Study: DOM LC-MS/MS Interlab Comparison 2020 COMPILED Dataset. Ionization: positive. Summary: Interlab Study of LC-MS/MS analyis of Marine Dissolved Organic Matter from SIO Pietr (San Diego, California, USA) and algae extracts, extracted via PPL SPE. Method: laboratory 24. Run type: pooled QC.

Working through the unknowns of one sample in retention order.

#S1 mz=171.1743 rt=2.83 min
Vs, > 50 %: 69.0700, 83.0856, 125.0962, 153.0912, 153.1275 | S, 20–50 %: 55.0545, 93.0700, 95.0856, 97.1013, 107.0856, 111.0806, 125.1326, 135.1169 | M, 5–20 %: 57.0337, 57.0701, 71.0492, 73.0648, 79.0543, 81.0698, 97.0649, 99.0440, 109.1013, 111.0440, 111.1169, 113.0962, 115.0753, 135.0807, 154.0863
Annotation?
Precursor loses C2H6O to 125.1326. Fragments: 83.0856 C6H11+, 69.0700 C5H9+. C11H23O+; most likely C11H22O as [M+H]+. No structure assigned.

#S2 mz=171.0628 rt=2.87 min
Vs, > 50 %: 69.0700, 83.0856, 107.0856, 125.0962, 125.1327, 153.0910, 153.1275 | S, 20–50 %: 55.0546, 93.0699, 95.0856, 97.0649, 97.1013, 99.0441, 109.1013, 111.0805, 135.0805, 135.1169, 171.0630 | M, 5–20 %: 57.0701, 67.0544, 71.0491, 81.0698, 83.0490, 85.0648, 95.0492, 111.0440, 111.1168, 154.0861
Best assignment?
Main product ions: 111.0440 C6H7O2+, 99.0441 C5H7O2+, 97.0649 C6H9O+, 69.0700 C5H9+, 57.0701 C4H9+, 55.0546 C4H7+. C6H12NaO4+; most likely C6H12O4 as [M+Na]+. No structure assigned.

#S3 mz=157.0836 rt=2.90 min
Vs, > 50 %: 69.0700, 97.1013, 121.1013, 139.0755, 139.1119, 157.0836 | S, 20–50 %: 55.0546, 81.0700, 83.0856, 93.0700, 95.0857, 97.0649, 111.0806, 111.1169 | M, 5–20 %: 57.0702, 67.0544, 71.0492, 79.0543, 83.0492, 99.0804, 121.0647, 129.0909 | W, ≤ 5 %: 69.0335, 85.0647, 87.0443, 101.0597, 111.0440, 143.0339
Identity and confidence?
Assigned ions: 97.0649 C6H9O+, 81.0700 C6H9+, 69.0700 C5H9+. C6H14NaO3+; most likely C6H14O3 as [M+Na]+. No structure assigned.

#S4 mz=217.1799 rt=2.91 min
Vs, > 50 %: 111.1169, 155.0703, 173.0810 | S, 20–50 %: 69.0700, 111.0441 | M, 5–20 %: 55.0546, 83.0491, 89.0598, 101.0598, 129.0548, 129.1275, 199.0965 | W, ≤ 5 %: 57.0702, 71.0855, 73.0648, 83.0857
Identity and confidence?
Peaks explained: 111.1169 C8H15+, 101.0598 C5H9O2+, 69.0700 C5H9+. C12H25O3+; most likely C12H24O3 as [M+H]+. No structure assigned.

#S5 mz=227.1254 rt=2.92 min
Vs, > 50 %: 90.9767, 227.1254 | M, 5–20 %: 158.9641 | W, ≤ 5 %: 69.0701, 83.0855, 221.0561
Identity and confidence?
Ion formula C10H20NaO4+; adduct and structure open. This ion alone may not settle the call. Some main peaks are unassigned, so the spectrum may be mixed.

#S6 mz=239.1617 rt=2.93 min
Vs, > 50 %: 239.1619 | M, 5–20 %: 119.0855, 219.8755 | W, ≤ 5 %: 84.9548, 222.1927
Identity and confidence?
Best ion formula, uncertain: C12H24NaO3+. This ion alone may not settle the call.

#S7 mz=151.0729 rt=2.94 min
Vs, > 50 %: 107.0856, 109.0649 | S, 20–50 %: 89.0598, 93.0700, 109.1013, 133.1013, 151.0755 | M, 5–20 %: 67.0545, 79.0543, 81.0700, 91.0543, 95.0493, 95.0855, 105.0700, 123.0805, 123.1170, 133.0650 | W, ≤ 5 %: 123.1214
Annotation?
Fragment formulas: 109.0649 C7H9O+, 107.0856 C8H11+, 93.0700 C7H9+. C9H11O2+; most likely C9H10O2 as [M+H]+. No structure assigned. Estimated probability 0.78.

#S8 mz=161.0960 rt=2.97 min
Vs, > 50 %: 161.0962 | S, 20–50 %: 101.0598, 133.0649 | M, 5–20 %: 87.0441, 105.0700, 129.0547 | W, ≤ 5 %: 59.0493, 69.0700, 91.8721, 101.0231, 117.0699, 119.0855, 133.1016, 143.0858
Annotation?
Precursor loses H2O to 143.0858, CO to 133.1016, C2H4 to 133.0649, C2H2O to 119.0855. Peaks explained: 133.0649 C9H9O+, 105.0700 C8H9+. Ion formula C11H13O+; adduct and structure open.

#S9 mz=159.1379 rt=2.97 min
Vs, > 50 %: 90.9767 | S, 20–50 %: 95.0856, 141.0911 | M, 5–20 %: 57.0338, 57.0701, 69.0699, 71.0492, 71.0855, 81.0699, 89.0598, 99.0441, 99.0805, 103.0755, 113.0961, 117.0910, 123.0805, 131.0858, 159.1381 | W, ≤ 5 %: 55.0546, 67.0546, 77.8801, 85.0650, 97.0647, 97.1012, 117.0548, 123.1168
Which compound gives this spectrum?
Precursor loses C4H8 to 103.0755. Fragment formulas: 113.0961 C7H13O+, 103.0755 C5H11O2+, 99.0805 C6H11O+, 95.0856 C7H11+, 81.0699 C6H9+, 57.0338 C3H5O+. C9H19O2+; most likely C9H18O2 as [M+H]+. No structure assigned.

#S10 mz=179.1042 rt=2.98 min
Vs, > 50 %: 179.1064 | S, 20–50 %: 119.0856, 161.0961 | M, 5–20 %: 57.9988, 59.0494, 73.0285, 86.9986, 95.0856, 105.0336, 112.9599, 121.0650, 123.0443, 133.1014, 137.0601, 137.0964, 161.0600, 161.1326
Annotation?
By mass alone: 137.0964 C9H13O+, 121.0650 C8H9O+, 95.0856 C7H11+, 73.0285 C3H5O2+, 59.0494 C3H7O+. No confident formula. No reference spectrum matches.

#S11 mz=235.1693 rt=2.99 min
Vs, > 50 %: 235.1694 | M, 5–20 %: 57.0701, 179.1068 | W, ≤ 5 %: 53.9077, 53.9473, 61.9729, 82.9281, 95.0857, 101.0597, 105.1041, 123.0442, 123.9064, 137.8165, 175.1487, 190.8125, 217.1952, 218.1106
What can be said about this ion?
Precursor loses C4H8 to 179.1068, C2H4O2 to 175.1487. Best ion formula, uncertain: C15H23O2+. This scan alone may not settle the call. Estimated probability 0.86.
Ranked candidates for C15H22O2 [M+H]+: 3,5-Di-tert-butylsalicylaldehyde, CC(C)(C)c1cc(C=O)c(O)c(C(C)(C)C)c1: 11%; 3,5-Ditert-butyl-4-hydroxybenzaldehyde, CC(C)(C)c1cc(C=O)cc(C(C)(C)C)c1O: 5%; methyl 4-(2,3-dimethylpentan-2-yl)benzoate, CCC(C)C(C)(C)c1ccc(C(=O)OC)cc1: 3%; none of these: 81%

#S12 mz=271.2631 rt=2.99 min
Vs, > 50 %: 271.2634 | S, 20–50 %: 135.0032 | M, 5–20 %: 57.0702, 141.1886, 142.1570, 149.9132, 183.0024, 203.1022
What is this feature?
Best ion formula, uncertain: C17H35O2+. This scan alone may not settle the call.

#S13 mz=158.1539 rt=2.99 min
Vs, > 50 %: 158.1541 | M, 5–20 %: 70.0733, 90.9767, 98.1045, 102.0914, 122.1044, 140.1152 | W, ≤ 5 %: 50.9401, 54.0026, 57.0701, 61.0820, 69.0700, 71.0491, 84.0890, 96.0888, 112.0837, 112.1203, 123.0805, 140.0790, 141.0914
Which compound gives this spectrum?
Precursor loses C4H8 to 102.0914. Main product ions: 102.0914 C5H12NO+, 69.0700 C5H9+, 57.0701 C4H9+. Best ion formula, uncertain: C9H20NO+.

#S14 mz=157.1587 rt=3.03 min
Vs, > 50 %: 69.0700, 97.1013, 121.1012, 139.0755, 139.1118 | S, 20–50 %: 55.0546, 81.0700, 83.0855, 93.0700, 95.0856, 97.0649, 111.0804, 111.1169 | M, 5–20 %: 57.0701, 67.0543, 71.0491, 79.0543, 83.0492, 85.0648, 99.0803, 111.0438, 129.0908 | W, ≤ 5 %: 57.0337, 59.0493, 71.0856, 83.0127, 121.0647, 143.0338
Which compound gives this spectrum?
Precursor loses C2H6O to 111.1169. Main product ions: 111.1169 C8H15+, 97.1013 C7H13+, 95.0856 C7H11+, 69.0700 C5H9+. C10H21O+; most likely C10H20O as [M+H]+. No structure assigned.

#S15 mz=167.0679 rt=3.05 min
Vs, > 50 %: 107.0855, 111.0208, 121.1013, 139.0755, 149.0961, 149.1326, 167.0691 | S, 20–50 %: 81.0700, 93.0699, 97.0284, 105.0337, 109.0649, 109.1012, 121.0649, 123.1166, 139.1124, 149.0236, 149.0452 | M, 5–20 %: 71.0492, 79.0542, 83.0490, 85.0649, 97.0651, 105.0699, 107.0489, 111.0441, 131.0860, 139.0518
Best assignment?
By mass alone: 111.0441 C6H7O2+, 97.0284 C5H5O2+, 85.0649 C5H9O+, 83.0490 C5H7O+, 81.0700 C6H9+. No confident formula. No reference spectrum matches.

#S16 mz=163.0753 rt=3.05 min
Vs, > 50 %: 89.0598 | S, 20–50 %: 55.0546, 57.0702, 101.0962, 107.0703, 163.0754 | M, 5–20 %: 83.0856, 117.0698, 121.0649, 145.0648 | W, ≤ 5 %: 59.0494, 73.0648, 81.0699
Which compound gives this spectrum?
Precursor loses H2O to 145.0648, C2H2O to 121.0649. Peaks explained: 121.0649 C8H9O+, 55.0546 C4H7+. Ion formula C10H11O2+; adduct and structure open.

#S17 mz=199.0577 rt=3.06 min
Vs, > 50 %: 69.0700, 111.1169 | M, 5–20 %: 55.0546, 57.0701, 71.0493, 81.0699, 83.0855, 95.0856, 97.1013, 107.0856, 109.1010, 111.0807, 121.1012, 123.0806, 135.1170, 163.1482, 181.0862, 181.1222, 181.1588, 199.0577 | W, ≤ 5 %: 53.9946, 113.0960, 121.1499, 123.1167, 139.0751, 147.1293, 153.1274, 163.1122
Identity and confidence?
Fragment formulas: 71.0493 C4H7O+, 69.0700 C5H9+, 57.0701 C4H9+, 55.0546 C4H7+. Best ion formula, uncertain: C7H12NaO5+.

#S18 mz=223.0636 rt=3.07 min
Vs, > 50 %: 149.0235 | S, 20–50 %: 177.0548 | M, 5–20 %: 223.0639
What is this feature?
Reads as calcium adduct ion (CaC10H15O3+). Estimated probability 0.57.

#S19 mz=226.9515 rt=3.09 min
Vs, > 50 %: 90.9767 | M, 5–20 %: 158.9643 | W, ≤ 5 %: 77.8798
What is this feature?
Reads as salt cluster ion (C3HO4F3Na3+). Estimated probability 0.97.
